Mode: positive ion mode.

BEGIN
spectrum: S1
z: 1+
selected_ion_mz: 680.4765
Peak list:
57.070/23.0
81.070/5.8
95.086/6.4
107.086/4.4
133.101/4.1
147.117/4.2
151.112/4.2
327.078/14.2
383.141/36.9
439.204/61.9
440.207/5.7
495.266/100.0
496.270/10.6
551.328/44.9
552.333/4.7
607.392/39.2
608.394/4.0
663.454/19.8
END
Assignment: Precursor loses NH3 to 663.454. Main product ions: 551.328 C34H48O4P+, 495.266 C30H40O4P+, 439.204 C26H32O4P+. Likely Tris(2,4-di-tert-butylphenyl)phosphate, CC(C)(C)c1ccc(OP(=O)(Oc2ccc(C(C)(C)C)cc2C(C)(C)C)Oc2ccc(C(C)(C)C)cc2C(C)(C)C)c(C(C)(C)C)c1 (C42H63O4P, [M+NH4]+). Class: Organic phosphoric acids and derivatives. It comes off at 5.9 min.
Chance of each structure for C42H63O4P [M+NH4]+: Tris(2,4-di-tert-butylphenyl)phosphate, CC(C)(C)c1ccc(OP(=O)(Oc2ccc(C(C)(C)C)cc2C(C)(C)C)Oc2ccc(C(C)(C)C)cc2C(C)(C)C)c(C(C)(C)C)c1, p=0.84; other, p=0.16

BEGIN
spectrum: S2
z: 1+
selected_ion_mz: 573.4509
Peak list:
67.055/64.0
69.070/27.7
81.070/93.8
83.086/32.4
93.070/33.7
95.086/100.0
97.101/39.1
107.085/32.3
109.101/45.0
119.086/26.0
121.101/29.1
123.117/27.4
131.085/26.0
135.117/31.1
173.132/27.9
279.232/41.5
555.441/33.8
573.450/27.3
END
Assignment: Precursor loses H2O to 555.441. Best ion formula, uncertain: C34H62NaO5+. The call may need more than this one scan. It comes off at 5.9 min.

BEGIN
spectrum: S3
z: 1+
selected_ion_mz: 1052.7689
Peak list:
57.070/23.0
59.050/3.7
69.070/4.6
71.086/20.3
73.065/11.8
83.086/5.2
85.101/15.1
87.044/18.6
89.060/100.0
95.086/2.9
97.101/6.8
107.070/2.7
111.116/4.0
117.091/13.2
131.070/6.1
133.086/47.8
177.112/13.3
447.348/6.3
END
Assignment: Peaks explained: 89.060 C4H9O2+, 57.070 C4H9+. [M+NH4]+ of C52H106O19; a weak lead is CCCCCCCCCCCCCCCCOCCOCCOCCOCCOCCOCCOCCOCCOCCOCCOCCOCCOCCOCCOCCOCCOCCOCCO or something close to it. Class: Organooxygen compounds. It comes off at 5.9 min.
Chance of each structure for C52H106O19 [M+NH4]+: CCCCCCCCCCCCCCCCOCCOCCOCCOCCOCCOCCOCCOCCOCCOCCOCCOCCOCCOCCOCCOCCOCCOCCO, p=0.66; other, p=0.34

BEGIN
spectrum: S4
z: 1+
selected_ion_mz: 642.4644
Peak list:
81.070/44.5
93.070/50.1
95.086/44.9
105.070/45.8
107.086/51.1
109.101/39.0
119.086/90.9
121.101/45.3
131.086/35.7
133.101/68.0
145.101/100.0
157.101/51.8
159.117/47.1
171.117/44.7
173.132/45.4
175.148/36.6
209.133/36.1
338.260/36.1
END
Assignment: Small ions: 173.132 C13H17+, 159.117 C12H15+, 157.101 C12H13+, 145.101 C11H13+, 119.086 C9H11+, 107.086 C8H11+, 105.070 C8H9+, 93.070 C7H9+. Ranked ion formulas (unconfirmed): C39H65NO4P+ (100% of fragment height). It comes off at 5.9 min.

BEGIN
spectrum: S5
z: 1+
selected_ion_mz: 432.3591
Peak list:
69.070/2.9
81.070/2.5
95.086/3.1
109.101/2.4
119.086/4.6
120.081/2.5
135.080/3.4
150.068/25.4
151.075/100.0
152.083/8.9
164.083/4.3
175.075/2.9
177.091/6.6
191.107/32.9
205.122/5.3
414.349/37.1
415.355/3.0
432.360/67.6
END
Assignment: Precursor loses H2O to 414.349. Ranked ion formulas (unconfirmed): C26H46N3O2+ (100% of fragment height). The first would be C26H45N3O2 as [M+H]+. If C26H46N3O2+: assigned ions: 414.349 C26H44N3O+, 151.075 C9H11O2+. It comes off at 5.9 min.

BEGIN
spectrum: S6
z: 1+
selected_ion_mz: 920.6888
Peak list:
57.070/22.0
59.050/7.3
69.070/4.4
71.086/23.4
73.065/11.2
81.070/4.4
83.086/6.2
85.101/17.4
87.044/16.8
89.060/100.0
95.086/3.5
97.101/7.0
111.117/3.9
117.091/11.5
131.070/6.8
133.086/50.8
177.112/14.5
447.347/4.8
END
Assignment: [M+NH4]+ of C46H94O16; a weak lead is CCCCCCCCCCCCCCCCOCCOCCOCCOCCOCCOCCOCCOCCOCCOCCOCCOCCOCCOCCOCCO or something close to it. Class: Organooxygen compounds. A better scan would help confirm this. It comes off at 5.9 min.
Chance of each structure for C46H94O16 [M+NH4]+: CCCCCCCCCCCCCCCCOCCOCCOCCOCCOCCOCCOCCOCCOCCOCCOCCOCCOCCOCCOCCO, p=0.30; other, p=0.70

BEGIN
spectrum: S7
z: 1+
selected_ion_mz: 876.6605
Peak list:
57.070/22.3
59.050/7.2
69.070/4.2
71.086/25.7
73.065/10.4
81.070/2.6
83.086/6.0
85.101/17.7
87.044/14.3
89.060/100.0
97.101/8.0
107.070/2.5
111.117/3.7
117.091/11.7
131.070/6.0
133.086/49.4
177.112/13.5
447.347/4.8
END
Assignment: Fragments: 89.060 C4H9O2+, 71.086 C5H11+. [M+NH4]+ of C44H90O15; a weak lead is CCCCCCCCCCCCCCCCOCCOCCOCCOCCOCCOCCOCCOCCOCCOCCOCCOCCOCCOCCO or something close to it. Class: Organooxygen compounds. It comes off at 5.9 min.
Chance of each structure for C44H90O15 [M+NH4]+: CCCCCCCCCCCCCCCCOCCOCCOCCOCCOCCOCCOCCOCCOCCOCCOCCOCCOCCOCCO, p=0.43; other, p=0.57

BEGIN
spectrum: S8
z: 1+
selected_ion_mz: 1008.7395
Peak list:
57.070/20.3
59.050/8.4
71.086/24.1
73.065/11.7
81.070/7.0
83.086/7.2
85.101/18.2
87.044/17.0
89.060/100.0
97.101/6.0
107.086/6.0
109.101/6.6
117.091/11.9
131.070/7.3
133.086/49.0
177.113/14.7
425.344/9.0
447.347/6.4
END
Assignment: [M+NH4]+ of C50H102O18; a weak lead is CCCCCCCCCCCCCCCCOCCOCCOCCOCCOCCOCCOCCOCCOCCOCCOCCOCCOCCOCCOCCOCCOCCO or something close to it. A better scan would help confirm this. It comes off at 5.9 min.
Chance of each structure for C50H102O18 [M+NH4]+: CCCCCCCCCCCCCCCCOCCOCCOCCOCCOCCOCCOCCOCCOCCOCCOCCOCCOCCOCCOCCOCCOCCO, p=0.51; other, p=0.49

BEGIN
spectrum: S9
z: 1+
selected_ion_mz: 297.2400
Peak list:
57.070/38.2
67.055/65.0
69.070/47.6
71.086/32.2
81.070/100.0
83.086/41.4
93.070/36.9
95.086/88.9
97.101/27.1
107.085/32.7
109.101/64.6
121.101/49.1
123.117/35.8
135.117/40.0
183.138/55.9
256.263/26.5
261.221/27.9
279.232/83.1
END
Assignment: Best ion formula, uncertain: C18H33O3+. A better scan would help confirm this. It comes off at 5.9 min.

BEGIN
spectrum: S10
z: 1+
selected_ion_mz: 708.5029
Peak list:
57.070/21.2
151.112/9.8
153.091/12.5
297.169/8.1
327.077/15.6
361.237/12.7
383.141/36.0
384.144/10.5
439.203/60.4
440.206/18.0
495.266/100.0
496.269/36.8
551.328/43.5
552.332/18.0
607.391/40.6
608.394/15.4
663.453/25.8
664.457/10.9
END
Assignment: Best ion formula, uncertain: C38H71NNaO9+. This ion alone may not settle the call. Much of the strong signal is not assigned to this ion. It comes off at 5.9 min.

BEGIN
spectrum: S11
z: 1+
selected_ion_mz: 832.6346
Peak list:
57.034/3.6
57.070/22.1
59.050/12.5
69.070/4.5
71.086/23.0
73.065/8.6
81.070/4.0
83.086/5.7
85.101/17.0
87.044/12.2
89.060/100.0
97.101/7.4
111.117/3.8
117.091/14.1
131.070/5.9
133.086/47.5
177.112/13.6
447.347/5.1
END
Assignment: Peaks explained: 89.060 C4H9O2+, 85.101 C6H13+, 71.086 C5H11+, 57.070 C4H9+. [M+NH4]+ of C42H86O14; a weak lead is CCCCCCCCCCCCCCCCOCCOCCOCCOCCOCCOCCOCCOCCOCCOCCOCCOCCOCCO or something close to it. Class: Organooxygen compounds. It comes off at 5.9 min.
Chance of each structure for C42H86O14 [M+NH4]+: CCCCCCCCCCCCCCCCOCCOCCOCCOCCOCCOCCOCCOCCOCCOCCOCCOCCOCCO, p=0.55; other, p=0.45

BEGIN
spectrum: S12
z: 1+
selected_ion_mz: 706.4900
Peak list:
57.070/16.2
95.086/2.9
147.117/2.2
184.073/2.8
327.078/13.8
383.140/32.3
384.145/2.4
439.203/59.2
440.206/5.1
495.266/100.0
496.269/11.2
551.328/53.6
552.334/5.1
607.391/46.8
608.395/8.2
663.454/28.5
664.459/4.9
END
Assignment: Small ions: 57.070 C4H9+. Ranked ion formulas (unconfirmed): C37H74NO7P2+ (100% of fragment height). It comes off at 5.9 min.

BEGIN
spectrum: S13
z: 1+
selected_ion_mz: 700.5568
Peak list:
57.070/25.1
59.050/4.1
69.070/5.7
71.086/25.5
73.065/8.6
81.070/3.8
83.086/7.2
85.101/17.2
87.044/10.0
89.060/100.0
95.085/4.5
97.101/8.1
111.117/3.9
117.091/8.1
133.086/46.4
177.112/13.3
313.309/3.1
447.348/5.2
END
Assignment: Fragments: 89.060 C4H9O2+, 85.101 C6H13+, 71.086 C5H11+, 57.070 C4H9+. [M+NH4]+ of C36H74O11; a weak lead is CCCCCCCCCCCCCCCCOCCOCCOCCOCCOCCOCCOCCOCCOCCOCCO or something close to it. Class: Organooxygen compounds. It comes off at 5.9 min.
Chance of each structure for C36H74O11 [M+NH4]+: CCCCCCCCCCCCCCCCOCCOCCOCCOCCOCCOCCOCCOCCOCCOCCO, p=0.50; other, p=0.50

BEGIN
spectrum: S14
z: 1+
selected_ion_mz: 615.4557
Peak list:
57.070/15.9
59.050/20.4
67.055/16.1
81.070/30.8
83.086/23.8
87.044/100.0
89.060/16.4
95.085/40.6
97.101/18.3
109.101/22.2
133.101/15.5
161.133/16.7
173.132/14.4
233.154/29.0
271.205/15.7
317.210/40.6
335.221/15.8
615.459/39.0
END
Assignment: Small ions: 161.133 C12H17+, 109.101 C8H13+, 97.101 C7H13+, 95.085 C7H11+, 87.044 C4H7O2+, 83.086 C6H11+, 81.070 C6H9+, 59.050 C3H7O+. Ranked ion formulas (unconfirmed): C33H63N2O8+ (100% of fragment height). It comes off at 5.9 min.

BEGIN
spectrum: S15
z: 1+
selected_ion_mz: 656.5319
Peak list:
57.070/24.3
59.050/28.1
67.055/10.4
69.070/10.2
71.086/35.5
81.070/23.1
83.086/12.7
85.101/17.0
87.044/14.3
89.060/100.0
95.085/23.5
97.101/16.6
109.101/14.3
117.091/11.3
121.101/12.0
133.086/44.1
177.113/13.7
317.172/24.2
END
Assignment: Fragments: 71.086 C5H11+, 59.050 C3H7O+. [M+NH4]+ of C34H70O10; a weak lead is CCCCCCCCCCCCCCCCOCCOCCOCCOCCOCCOCCOCCOCCOCCO or something close to it. Class: Organooxygen compounds. It comes off at 5.9 min.
Chance of each structure for C34H70O10 [M+NH4]+: CCCCCCCCCCCCCCCCOCCOCCOCCOCCOCCOCCOCCOCCOCCO, p=0.65; other, p=0.35

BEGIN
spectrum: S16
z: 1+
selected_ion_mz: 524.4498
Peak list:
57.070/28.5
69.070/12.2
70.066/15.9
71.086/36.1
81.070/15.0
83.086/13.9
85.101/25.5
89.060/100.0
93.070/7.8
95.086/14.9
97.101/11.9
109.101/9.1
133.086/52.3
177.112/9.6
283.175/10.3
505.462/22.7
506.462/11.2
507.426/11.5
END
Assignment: Precursor loses NH3 to 507.426. Fragment formulas: 85.101 C6H13+, 71.086 C5H11+, 57.070 C4H9+. [M+NH4]+ of C28H58O7; a weak lead is CCCCCCCCCCCCCCCCOCCOCCOCCOCCOCCOCCO or something close to it. Class: Organooxygen compounds. It comes off at 6.0 min.
Chance of each structure for C28H58O7 [M+NH4]+: CCCCCCCCCCCCCCCCOCCOCCOCCOCCOCCOCCO, p=0.62; other, p=0.38

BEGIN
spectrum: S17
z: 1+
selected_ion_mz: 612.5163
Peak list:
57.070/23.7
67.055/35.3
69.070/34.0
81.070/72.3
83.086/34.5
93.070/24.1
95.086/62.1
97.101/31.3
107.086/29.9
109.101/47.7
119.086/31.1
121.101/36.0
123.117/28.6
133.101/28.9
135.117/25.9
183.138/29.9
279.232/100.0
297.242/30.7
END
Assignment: Assigned ions: 279.232 C18H31O2+, 109.101 C8H13+, 95.086 C7H11+, 81.070 C6H9+. Likely the lipid FA 36:3;O4 (C36H66O6, [M+NH4]+). It comes off at 6.0 min.

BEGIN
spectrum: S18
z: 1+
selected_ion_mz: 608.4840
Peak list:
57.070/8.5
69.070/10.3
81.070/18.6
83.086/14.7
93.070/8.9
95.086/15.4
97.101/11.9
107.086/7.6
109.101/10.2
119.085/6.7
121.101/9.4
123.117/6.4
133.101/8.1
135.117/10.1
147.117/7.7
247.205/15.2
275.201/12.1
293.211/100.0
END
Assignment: Small ions: 109.101 C8H13+, 97.101 C7H13+, 95.086 C7H11+, 93.070 C7H9+, 83.086 C6H11+, 81.070 C6H9+, 69.070 C5H9+, 57.070 C4H9+. Ranked ion formulas (unconfirmed): C36H66NO6+ (100% of fragment height). It comes off at 6.0 min.

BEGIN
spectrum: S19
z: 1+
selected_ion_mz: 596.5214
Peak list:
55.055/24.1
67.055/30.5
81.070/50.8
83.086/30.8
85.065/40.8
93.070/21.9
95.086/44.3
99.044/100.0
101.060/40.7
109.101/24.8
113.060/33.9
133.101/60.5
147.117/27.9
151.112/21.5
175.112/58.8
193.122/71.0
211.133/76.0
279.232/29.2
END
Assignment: Fragments: 211.133 C12H19O3+, 193.122 C12H17O2+, 175.112 C12H15O+, 99.044 C5H7O2+, 95.086 C7H11+, 81.070 C6H9+. Best ion formula, uncertain: C36H70NO5+. It comes off at 6.1 min.

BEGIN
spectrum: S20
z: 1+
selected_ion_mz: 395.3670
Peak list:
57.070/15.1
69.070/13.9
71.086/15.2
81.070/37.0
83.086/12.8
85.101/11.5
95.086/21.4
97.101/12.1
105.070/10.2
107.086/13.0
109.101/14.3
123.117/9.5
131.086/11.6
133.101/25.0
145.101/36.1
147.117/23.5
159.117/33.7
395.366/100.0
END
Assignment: Peaks explained: 159.117 C12H15+, 147.117 C11H15+, 145.101 C11H13+, 95.086 C7H11+, 81.070 C6H9+, 71.086 C5H11+. C29H47+; most likely C29H50O2 as [M+H-2H2O]+. No structure assigned. Class: Steroids and steroid derivatives. It comes off at 6.1 min.

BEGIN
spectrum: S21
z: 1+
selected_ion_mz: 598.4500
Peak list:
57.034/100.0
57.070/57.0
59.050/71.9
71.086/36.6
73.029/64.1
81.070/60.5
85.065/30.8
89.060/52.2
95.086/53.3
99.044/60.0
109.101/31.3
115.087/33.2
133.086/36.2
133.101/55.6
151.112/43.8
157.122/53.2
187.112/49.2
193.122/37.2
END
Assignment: Fragment formulas: 73.029 C3H5O2+, 59.050 C3H7O+, 57.034 C3H5O+. Best ion formula, uncertain: C30H64NO10+. It comes off at 6.1 min.

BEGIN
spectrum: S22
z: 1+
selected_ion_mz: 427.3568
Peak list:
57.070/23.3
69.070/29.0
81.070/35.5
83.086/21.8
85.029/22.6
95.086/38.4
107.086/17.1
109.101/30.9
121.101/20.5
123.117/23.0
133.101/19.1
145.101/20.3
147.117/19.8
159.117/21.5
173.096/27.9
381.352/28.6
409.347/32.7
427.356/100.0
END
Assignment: Precursor loses H2O to 409.347, CH2O2 to 381.352. The ion is C29H47O2+. A better scan would help confirm this. It comes off at 6.1 min.

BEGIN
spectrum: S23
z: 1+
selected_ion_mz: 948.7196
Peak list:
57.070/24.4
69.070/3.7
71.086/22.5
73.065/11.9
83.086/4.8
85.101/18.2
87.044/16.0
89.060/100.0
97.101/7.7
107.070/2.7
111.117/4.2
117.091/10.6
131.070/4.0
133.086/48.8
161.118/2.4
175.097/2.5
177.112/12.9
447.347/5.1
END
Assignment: Fragments: 89.060 C4H9O2+, 57.070 C4H9+. C48H102NO16+; most likely C48H98O16 as [M+NH4]+. No structure assigned. It comes off at 6.2 min.
Chance of each structure for C48H98O16 [M+NH4]+: CCCCCCCCCCCCCCCCCCOCCOCCOCCOCCOCCOCCOCCOCCOCCOCCOCCOCCOCCOCCOCCO, p=0.48; other, p=0.52

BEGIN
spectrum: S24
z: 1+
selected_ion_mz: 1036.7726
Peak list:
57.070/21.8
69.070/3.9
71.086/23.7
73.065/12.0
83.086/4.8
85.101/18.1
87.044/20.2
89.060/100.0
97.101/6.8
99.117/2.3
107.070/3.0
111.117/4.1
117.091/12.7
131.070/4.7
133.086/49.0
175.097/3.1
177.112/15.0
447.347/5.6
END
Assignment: Fragment formulas: 177.112 C8H17O4+, 89.060 C4H9O2+, 87.044 C4H7O2+, 85.101 C6H13+, 71.086 C5H11+, 57.070 C4H9+. C52H110NO18+; most likely C52H106O18 as [M+NH4]+. No structure assigned. It comes off at 6.2 min.
Chance of each structure for C52H106O18 [M+NH4]+: CCCCCCCCCCCCCCCCCCOCCOCCOCCOCCOCCOCCOCCOCCOCCOCCOCCOCCOCCOCCOCCOCCOCCO, p=0.48; other, p=0.52

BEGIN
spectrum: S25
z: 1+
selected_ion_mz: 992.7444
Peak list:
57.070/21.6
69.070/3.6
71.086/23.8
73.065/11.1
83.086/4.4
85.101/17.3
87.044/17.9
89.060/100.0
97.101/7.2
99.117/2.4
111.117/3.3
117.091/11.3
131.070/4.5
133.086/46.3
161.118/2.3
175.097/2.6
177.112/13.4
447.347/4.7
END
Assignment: Fragments: 89.060 C4H9O2+, 87.044 C4H7O2+, 71.086 C5H11+, 57.070 C4H9+. [M+NH4]+ of C50H102O17; a weak lead is CCCCCCCCCCCCCCCCCCOCCOCCOCCOCCOCCOCCOCCOCCOCCOCCOCCOCCOCCOCCOCCOCCO or something close to it. It comes off at 6.2 min.
Chance of each structure for C50H102O17 [M+NH4]+: CCCCCCCCCCCCCCCCCCOCCOCCOCCOCCOCCOCCOCCOCCOCCOCCOCCOCCOCCOCCOCCOCCO, p=0.51; CC(C)CCCCCCCCCCCCCCCOCCOCCOCCOCCOCCOCCOCCOCCOCCOCCOCCOCCOCCOCCOCCOCCO, p=0.04; other, p=0.45

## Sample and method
Source: Homo sapiens
MS platform: Q Exactive
Material: feces
Clinical group: healthy
Extract: ethanol-water (9:1)
Method: C18 positive ESI, Q Exactive
Data set: Amerindians UrbanizationGradient
Repository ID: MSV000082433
